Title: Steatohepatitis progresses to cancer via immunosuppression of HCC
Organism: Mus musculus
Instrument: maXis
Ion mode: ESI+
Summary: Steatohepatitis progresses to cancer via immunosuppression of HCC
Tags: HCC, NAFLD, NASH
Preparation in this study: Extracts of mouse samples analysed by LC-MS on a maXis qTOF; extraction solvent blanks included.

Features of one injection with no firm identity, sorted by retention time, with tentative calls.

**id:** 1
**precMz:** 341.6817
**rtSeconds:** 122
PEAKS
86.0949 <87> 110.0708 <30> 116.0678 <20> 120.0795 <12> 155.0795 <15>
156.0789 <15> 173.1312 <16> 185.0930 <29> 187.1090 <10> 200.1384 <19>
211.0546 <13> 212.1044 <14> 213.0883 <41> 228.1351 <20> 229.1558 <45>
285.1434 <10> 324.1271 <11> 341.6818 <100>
Low-mass fragments fit 120.0795 C8H10N+.

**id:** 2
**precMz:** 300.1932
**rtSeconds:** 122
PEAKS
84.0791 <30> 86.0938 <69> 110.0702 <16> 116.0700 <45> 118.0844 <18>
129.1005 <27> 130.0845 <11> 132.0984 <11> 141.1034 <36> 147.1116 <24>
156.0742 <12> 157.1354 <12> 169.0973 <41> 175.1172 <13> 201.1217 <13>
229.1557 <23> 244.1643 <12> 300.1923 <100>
Ion formula C14H26N3O4+; adduct and structure open. This scan alone may not settle the call.

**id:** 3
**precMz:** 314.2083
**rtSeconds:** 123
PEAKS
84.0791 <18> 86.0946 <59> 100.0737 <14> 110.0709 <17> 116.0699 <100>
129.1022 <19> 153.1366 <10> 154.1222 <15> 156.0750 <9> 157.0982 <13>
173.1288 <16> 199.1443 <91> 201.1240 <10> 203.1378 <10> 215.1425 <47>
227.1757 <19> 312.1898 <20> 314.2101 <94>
Low-mass fragments fit 129.1022 C6H13N2O+, 116.0699 C5H10NO2+.
